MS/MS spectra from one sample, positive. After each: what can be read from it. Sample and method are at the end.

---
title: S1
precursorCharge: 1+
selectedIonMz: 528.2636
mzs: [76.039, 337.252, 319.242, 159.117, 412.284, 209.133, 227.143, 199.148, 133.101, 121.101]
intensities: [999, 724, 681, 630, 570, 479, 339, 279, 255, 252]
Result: Low-mass fragments fit 159.117 C12H15+, 133.101 C10H13+, 76.039 C2H6NO2+. Eluted at 3.7 min.

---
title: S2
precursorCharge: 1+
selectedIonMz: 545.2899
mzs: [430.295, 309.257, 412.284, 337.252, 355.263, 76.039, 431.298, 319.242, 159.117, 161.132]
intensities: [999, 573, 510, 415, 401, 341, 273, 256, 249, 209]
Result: Low-mass fragments fit 161.132 C12H17+, 159.117 C12H15+, 76.039 C2H6NO2+. Eluted at 3.7 min.

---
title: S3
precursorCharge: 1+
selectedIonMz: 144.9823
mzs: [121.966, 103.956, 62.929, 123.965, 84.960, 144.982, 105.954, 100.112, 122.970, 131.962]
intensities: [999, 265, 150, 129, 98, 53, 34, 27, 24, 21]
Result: Likely inorganic or metal-containing ion. (p = 0.80). Eluted at 3.8 min.

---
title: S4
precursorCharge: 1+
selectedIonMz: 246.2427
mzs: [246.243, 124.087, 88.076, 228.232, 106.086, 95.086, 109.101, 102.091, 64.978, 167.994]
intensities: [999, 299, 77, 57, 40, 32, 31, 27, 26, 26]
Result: Neutral losses: H2O to 228.232. Ion formula C14H32NO2+; adduct and structure open. Eluted at 3.8 min.

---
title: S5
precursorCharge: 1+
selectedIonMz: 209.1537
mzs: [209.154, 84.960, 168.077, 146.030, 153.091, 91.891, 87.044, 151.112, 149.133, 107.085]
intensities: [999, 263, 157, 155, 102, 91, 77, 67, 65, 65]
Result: Neutral losses: C4H8 to 153.091, C2H4O2 to 149.133. Ion formula probably C13H21O2+. Eluted at 3.8 min.

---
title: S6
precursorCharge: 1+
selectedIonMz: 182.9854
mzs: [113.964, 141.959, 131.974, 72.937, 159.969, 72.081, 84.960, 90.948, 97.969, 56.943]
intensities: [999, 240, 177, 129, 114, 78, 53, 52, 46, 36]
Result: Likely inorganic or metal-containing ion. (p = 0.80). Eluted at 3.8 min.

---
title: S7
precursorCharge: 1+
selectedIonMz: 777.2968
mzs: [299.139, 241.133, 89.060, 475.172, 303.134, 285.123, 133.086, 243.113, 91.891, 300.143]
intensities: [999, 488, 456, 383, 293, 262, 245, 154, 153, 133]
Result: Ion formula probably C39H45N4O13+. Likely class: Tetrapyrroles and derivatives. (p = 0.58). Eluted at 3.8 min.

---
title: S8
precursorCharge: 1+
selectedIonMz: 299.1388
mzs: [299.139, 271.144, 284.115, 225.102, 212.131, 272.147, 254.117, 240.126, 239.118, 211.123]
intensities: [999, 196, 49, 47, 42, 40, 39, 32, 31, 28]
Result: Neutral losses: CO to 271.144, CH3NO to 254.117, C2H4O2 to 239.118. Ion formula probably C17H19N2O3+. This scan alone may not settle the call. (p = 0.88). Eluted at 3.8 min.

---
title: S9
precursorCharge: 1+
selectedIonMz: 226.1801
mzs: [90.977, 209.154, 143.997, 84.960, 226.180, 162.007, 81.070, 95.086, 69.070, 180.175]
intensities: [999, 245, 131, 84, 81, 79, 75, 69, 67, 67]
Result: Neutral losses: NH3 to 209.154. Ion formula probably C13H24NO2+. Much of the strong signal is not assigned to this ion. Eluted at 3.9 min.

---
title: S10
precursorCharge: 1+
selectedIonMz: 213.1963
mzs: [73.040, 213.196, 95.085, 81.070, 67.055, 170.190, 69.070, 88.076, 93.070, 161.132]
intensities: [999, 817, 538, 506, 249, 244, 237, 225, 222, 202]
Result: Neutral losses: HNCO to 170.190. Ion C12H25N2O+, likely [M+H]+ of C12H24N2O; structure open. (p = 0.77). Eluted at 3.9 min.
Structure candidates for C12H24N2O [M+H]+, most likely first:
- 0.20 C=CCCCCCCCCCNC(N)=O (in silico)
- 0.80 something else

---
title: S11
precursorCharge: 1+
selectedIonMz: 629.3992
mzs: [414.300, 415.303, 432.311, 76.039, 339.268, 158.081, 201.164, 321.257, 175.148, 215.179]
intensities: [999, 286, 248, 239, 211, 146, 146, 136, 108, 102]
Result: Ion C32H57N2O10+, likely [M+NH4]+ of C32H53NO10; structure open. Likely class: Steroids and steroid derivatives. (p = 0.92). Eluted at 3.9 min.
Structure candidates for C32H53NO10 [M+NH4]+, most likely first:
- 0.08 CC(CCC(=O)NCC(=O)O)C1CCC2C3C(O)CC4CC(OC5OC(CO)C(O)C(O)C5O)CCC4(C)C3CCC12C (in silico)
- 0.03 CC(CCC(=O)NCC(=O)O)C1CCC2C3CCC4CC(OC5OC(CO)C(O)C(O)C5O)CCC4(C)C3CC(O)C12C
- 0.03 CC(CCC(=O)NCC(=O)O)C1CCC2C3C(OC4OC(CO)C(O)C(O)C4O)CC4CC(O)CCC4(C)C3CCC12C (in silico)
- 0.86 something else

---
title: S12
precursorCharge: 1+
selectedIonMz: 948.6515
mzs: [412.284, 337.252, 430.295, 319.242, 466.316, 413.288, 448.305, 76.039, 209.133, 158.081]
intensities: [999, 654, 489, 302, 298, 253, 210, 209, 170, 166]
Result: Likely glycocholic acid, CC(CCC(=O)NCC(=O)O)C1CCC2C3C(O)CC4CC(O)CCC4(C)C3CC(O)C12C or a close isomer (C26H43NO6, [2M+NH4]+). Likely class: Steroids and steroid derivatives. This ion alone may not settle the call. (p = 0.89). Eluted at 3.9 min.

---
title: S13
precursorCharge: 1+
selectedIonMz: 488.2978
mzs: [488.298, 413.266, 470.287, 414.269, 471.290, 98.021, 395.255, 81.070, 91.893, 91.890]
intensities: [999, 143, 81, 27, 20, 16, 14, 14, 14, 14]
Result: Neutral losses: H2O to 470.287, C2H5NO2 to 413.266. Likely glycocholic acid, CC(CCC(=O)NCC(=O)O)C1CCC2C3C(O)CC4CC(O)CCC4(C)C3CC(O)C12C or a close isomer (C26H43NO6, [M+Na]+). Likely class: Steroids and steroid derivatives. (p = 0.76). Eluted at 4.0 min.
Structure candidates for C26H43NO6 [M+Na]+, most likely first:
- 0.36 glycocholic acid, CC(CCC(=O)NCC(=O)O)C1CCC2C3C(O)CC4CC(O)CCC4(C)C3CC(O)C12C
- 0.11 CC(CCC(=O)NCC(=O)O)C1CCC2C3CC(O)C4CC(O)CCC4(C)C3CC(O)C12C
- 0.05 CC(CCC(=O)NCC(=O)O)C1CCC2C3(O)CCC4CC(O)CCC4(C)C3CC(O)C12C
- 0.48 something else

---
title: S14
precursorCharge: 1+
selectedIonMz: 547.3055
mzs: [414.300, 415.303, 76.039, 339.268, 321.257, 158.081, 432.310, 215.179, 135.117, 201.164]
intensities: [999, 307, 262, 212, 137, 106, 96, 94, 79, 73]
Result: Ion formula C26H47N2O8S+; adduct and structure open. Eluted at 4.0 min.

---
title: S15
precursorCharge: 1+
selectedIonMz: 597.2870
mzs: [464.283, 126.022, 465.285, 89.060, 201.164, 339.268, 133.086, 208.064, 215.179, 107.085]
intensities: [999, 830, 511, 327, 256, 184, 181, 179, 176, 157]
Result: Ion formula probably C26H49N2O9S2+. This scan alone may not settle the call. (p = 0.73). Eluted at 4.0 min.

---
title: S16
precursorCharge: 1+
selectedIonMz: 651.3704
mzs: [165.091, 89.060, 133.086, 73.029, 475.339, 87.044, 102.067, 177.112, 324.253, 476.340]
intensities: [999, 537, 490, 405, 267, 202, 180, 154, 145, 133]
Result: Neutral losses: C6H8O6 to 475.339. Ion C33H56NaO11+, likely [M+Na]+ of C33H56O11; structure open. This ion alone may not settle the call. (p = 0.78). Eluted at 4.0 min.

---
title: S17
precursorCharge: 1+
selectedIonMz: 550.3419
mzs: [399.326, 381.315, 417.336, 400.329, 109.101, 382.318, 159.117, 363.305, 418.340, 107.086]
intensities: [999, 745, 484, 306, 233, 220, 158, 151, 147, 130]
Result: Ion C27H52NO8S+, likely [M+NH4]+ of C27H48O8S; structure open. Eluted at 4.1 min.

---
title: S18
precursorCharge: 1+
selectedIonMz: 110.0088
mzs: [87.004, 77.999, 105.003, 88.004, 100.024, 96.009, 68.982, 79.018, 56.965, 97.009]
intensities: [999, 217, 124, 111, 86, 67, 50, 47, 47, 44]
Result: Probably not a sample metabolite as such: magnesium adduct ion, MgC3H4NO2+. (p = 0.94). Eluted at 4.1 min.

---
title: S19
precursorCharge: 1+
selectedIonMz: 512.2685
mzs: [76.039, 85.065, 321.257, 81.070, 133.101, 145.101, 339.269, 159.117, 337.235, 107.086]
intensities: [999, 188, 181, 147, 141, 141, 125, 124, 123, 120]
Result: Ion C26H42NO7S+, likely [M+H]+ of C26H41NO7S; structure open. Likely class: Steroids and steroid derivatives. (p = 0.71). Eluted at 4.1 min.
Structure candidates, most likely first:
- 0.27 CC(CCC(=O)NCC(=O)O)C1CCC2C3CC=C4CC(OS(=O)(=O)O)CCC4(C)C3CCC12C as [M+H]+
- 0.05 CC(CCC(=O)NCC(=O)O)C1CCC2C3C(O)CC4CC(OS(=O)(=O)O)CCC4(C)C3CCC12C as [M+H-H2O]+
- 0.68 something else

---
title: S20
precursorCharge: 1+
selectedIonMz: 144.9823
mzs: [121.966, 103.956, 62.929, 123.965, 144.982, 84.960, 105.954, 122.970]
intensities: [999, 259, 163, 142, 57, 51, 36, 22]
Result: Likely inorganic or metal-containing ion. (p = 0.80). Eluted at 4.2 min.

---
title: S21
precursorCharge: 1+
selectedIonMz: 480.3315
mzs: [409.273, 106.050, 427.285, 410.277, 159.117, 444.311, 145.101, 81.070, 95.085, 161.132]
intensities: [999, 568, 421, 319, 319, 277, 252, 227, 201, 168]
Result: Neutral losses: 2 H2O to 444.311. [M+H]+ of C27H45NO6; a weak lead is Ser-CDCA, CC(CCC(=O)NC(CO)C(=O)O)C1CCC2C3C(O)CC4CC(O)CCC4(C)C3CCC12C or something close to it. Likely class: Steroids and steroid derivatives. (p = 0.69). Eluted at 4.2 min.

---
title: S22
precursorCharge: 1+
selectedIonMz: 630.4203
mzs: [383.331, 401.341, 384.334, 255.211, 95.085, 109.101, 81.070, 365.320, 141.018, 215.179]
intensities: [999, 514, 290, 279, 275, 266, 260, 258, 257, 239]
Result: Ion C33H60NO10+, likely [M+NH4]+ of C33H56O10; structure open. Likely class: Steroids and steroid derivatives. (p = 0.95). Eluted at 4.2 min.

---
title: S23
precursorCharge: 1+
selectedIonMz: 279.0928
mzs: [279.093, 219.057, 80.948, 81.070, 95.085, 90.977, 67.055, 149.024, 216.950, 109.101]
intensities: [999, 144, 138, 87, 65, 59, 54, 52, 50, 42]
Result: Ion formula probably C18H16OP+. This scan alone may not settle the call. Eluted at 4.2 min.

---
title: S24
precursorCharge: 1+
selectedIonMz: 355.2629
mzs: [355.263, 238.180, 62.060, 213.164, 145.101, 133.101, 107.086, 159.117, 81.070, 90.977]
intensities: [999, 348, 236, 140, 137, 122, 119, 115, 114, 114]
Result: Ion formula C24H35O2+; adduct and structure open. (p = 0.99). Eluted at 4.3 min.

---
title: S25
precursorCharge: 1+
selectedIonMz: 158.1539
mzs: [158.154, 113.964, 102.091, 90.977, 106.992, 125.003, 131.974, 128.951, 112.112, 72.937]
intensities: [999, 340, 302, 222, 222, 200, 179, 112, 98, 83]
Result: Neutral losses: C2H6O to 112.112, C4H8 to 102.091. Ion formula C9H20NO+; adduct and structure open. Eluted at 4.3 min.

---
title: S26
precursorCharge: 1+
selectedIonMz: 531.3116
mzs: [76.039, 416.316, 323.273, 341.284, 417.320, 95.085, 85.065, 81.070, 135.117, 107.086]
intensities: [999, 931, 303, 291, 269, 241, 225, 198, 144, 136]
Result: Low-mass fragments fit 95.085 C7H11+, 85.065 C5H9O+, 76.039 C2H6NO2+. Eluted at 4.3 min.

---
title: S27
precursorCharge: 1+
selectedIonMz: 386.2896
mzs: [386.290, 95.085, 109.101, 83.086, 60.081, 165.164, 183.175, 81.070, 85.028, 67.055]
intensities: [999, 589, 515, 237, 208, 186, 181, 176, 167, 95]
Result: Ion C21H40NO5+, likely [M+H]+ of C21H39NO5; structure open. (p = 0.84). Eluted at 4.4 min.

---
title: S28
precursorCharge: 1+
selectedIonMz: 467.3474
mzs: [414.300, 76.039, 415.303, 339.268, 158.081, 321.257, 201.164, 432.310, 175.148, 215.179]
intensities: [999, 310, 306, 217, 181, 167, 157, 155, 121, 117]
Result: Neutral losses: H2O + NH3 to 432.310. Likely Glycoursodeoxycholic acid, CC(CCC(=O)NCC(=O)O)C1CCC2C3C(O)CC4CC(O)CCC4(C)C3CCC12C or a close isomer (C26H43NO5, [M+NH4]+). Likely class: Steroids and steroid derivatives. (p = 0.84). Eluted at 4.4 min.

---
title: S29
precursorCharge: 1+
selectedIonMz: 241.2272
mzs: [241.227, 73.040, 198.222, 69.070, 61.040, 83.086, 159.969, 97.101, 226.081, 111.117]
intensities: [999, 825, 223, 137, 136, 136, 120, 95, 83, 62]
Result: Neutral losses: HNCO to 198.222. Ion C14H29N2O+, likely [M+H]+ of C14H28N2O; structure open. (p = 0.87). Eluted at 4.4 min.
Structure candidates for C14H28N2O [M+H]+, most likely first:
- 0.08 5,5-dipentyl-1,3-diazinan-2-one, CCCCCC1(CCCCC)CNC(=O)NC1
- 0.08 4-undecylimidazolidin-2-one, CCCCCCCCCCCC1CNC(=O)N1
- 0.84 something else

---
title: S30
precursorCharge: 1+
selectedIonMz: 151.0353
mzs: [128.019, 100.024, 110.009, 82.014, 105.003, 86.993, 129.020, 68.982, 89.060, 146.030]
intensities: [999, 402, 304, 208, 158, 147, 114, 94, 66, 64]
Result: Probably not a sample metabolite as such: magnesium adduct ion, MgC5H7N2O2+. (p = 0.79). Eluted at 4.4 min.

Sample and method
Source: Homo sapiens
Instrument: Q Exactive
Study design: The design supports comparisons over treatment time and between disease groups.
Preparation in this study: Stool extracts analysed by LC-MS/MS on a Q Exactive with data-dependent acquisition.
Run details: material: feces; time: week 0; clinical group: Crohn's disease
Title: Untargeted Metabolomics Samples UCSD
Keywords: untargeted metabolomics, LCMS
